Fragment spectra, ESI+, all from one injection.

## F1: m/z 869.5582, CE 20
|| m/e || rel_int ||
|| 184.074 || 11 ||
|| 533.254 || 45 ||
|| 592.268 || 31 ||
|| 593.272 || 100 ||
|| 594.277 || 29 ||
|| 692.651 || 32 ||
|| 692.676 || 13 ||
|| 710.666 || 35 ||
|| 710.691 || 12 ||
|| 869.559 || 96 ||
Tentatively C=Cc1c(C)c2cc3nc(c4c5[nH]c(cc6nc(cc1[nH]2)C(C)=C6CC)c(C)c5C(O)=C4C(=O)OC)C(CCC(=O)OCC=C(C)CCC=C(C)CCCC(C)CCCC(C)C)C3C (C55H72N4O5, [M+H]+). Confidence 0.57. tR 5.8 min.
Peaks:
  m/z 533.254 C33H33N4O3+
  m/z 593.272 C35H37N4O5+
  m/z 869.559 C55H73N4O5+ precursor
Possible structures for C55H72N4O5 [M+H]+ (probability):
  57% C=Cc1c(C)c2cc3nc(c4c5[nH]c(cc6nc(cc1[nH]2)C(C)=C6CC)c(C)c5C(O)=C4C(=O)OC)C(CCC(=O)OCC=C(C)CCC=C(C)CCCC(C)CCCC(C)C)C3C
  43% not listed

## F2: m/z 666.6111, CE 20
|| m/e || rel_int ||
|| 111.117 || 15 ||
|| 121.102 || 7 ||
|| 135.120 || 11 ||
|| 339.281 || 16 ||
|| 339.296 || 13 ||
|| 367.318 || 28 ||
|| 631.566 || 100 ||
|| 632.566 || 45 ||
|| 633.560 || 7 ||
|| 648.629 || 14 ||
Likely inorganic or metal-containing ion. This scan alone may not settle the call. Confidence 0.78. tR 6.0 min.

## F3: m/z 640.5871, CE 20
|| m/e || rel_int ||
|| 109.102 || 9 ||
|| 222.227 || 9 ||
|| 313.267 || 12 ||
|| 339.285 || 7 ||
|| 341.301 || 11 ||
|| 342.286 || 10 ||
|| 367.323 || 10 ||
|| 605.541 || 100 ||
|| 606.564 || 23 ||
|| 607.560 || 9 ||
Best ion formula, uncertain: C39H78NO5+. This scan alone may not settle the call. tR 6.0 min.

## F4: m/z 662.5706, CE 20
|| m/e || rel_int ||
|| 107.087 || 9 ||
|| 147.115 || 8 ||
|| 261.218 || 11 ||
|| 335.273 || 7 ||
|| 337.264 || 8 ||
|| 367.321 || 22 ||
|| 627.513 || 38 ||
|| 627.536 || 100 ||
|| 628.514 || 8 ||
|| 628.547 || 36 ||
Likely formula C41H72O5 ([M+NH4]+, ion C41H76NO5+). This scan alone may not settle the call. Confidence 0.91. tR 5.4 min.
Peaks:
  m/z 335.273 C25H35+
  m/z 367.321 C23H43O3+
  m/z 627.536 C41H71O4+ (loss of H2O + NH3)

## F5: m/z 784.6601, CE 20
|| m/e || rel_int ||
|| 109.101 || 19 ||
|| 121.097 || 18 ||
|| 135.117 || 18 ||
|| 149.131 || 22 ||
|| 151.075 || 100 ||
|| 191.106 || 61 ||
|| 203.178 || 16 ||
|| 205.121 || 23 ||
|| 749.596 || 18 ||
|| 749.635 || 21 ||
Likely formula C53H82O3 ([M+NH4]+, ion C53H86NO3+). Confidence 0.82. tR 5.5 min.
Peaks:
  m/z 109.101 C8H13+
  m/z 149.131 C11H17+
  m/z 151.075 C9H11O2+
  m/z 191.106 C12H15O2+
  m/z 203.178 C15H23+
  m/z 205.121 C13H17O2+

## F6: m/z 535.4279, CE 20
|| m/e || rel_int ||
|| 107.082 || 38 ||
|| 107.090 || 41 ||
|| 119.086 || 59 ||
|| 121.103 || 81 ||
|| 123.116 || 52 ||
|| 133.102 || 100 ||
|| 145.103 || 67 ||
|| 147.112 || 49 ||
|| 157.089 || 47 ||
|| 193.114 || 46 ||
Low-mass fragments fit 147.112 C6H15N2O2+, 133.102 C10H13+, 119.086 C9H11+. No confident formula. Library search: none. tR 5.5 min.

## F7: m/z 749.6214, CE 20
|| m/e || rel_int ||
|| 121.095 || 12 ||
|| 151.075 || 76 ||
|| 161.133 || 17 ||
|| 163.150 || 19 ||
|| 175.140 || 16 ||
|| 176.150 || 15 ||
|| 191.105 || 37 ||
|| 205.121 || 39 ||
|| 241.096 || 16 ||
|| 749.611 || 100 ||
Low-mass fragments fit 161.133 C12H17+. No confident formula. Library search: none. tR 5.5 min.

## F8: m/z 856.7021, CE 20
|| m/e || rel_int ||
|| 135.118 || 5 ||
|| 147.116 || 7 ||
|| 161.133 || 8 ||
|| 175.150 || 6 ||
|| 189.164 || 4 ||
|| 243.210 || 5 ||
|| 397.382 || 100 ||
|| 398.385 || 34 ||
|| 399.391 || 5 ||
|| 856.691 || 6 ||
Tentatively CCCCCC=CCC=CCCCCCCCC(=O)OCC1OC(OC2CCC3(C)C(=CCC4C3CCC3(C)C(C(C)CCC(CC)C(C)C)CCC43)C2)C(O)C(O)C1O or a related isomer (C53H90O7, [M+NH4]+). Likely class: Steroids and steroid derivatives. Confidence 0.63. tR 6.0 min.
Peaks:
  m/z 147.116 C11H15+
  m/z 161.133 C12H17+
  m/z 243.210 C18H27+
  m/z 397.382 C29H49+
  m/z 856.691 C53H94NO7+ precursor
Possible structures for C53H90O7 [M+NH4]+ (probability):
  63% CCCCCC=CCC=CCCCCCCCC(=O)OCC1OC(OC2CCC3(C)C(=CCC4C3CCC3(C)C(C(C)CCC(CC)C(C)C)CCC43)C2)C(O)C(O)C1O
  9% CCCCCC=CCC=CCCCCCCCC(=O)OC1C(O)C(CO)OC(OC2CCC3(C)C(=CCC4C3CCC3(C)C(C(C)CCC(CC)C(C)C)CCC43)C2)C1O
  28% not listed

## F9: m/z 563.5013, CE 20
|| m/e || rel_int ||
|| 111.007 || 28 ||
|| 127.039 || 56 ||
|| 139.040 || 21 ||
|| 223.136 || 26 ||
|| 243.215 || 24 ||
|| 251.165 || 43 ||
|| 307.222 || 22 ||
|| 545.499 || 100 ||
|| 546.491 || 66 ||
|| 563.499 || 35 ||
Best ion formula, uncertain: C36H67O4+. This scan alone may not settle the call. tR 5.7 min.

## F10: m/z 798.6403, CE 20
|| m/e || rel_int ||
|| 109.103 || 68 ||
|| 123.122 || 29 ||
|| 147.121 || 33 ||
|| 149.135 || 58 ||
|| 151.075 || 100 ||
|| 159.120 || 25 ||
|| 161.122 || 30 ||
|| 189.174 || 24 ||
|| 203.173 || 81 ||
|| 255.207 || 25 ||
No confident formula. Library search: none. tR 6.0 min.

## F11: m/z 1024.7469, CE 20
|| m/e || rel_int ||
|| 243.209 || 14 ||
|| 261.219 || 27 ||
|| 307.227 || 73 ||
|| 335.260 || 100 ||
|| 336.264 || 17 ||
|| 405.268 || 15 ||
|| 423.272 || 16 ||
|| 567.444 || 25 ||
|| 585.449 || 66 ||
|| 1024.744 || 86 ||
No confident formula. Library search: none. tR 5.5 min.

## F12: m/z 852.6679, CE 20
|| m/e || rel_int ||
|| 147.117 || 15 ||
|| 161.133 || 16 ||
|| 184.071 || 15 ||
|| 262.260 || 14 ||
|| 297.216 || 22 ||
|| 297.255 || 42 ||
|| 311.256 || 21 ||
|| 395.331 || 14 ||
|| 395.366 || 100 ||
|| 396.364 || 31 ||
Best ion formula, uncertain: C53H90NO7+. Likely class: Steroids and steroid derivatives. Confidence 0.79. tR 5.4 min.
Peaks:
  m/z 147.117 C11H15+
  m/z 161.133 C12H17+
  m/z 311.256 C19H35O3+
  m/z 395.331 C28H43O+
  m/z 395.366 C29H47+
  m/z 396.364 C28H46N+

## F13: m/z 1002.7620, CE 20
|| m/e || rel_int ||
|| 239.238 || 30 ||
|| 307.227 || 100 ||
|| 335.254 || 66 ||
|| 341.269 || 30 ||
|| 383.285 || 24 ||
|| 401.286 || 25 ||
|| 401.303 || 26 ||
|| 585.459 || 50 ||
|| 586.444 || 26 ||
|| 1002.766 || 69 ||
No confident formula. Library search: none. tR 6.0 min.

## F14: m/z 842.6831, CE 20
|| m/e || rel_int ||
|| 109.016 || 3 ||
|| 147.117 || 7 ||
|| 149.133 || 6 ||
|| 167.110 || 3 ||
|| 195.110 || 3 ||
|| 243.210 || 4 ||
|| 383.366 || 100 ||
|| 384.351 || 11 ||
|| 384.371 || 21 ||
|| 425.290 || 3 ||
Tentatively CCCCCC=CCC=CCCCCCCCC(=O)OCC1OC(OC2CCC3(C)C(=CCC4C3CCC3(C)C(C(C)CCC(C)C(C)C)CCC43)C2)C(O)C(O)C1O or a related isomer (C52H88O7, [M+NH4]+). Likely class: Steroids and steroid derivatives. Confidence 0.51. tR 5.9 min.
Peaks:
  m/z 147.117 C11H15+
  m/z 149.133 C11H17+
  m/z 383.366 C28H47+
Possible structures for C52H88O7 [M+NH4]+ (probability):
  51% CCCCCC=CCC=CCCCCCCCC(=O)OCC1OC(OC2CCC3(C)C(=CCC4C3CCC3(C)C(C(C)CCC(C)C(C)C)CCC43)C2)C(O)C(O)C1O
  49% not listed

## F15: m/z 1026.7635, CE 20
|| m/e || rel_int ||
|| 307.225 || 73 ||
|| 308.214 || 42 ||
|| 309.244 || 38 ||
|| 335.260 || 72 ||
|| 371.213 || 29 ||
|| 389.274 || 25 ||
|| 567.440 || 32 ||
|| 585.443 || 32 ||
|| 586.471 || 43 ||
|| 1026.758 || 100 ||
No confident formula. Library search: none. tR 5.8 min.

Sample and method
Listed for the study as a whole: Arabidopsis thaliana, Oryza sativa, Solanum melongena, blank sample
Acquired on: Waters XEVO-G2QTOF
Title: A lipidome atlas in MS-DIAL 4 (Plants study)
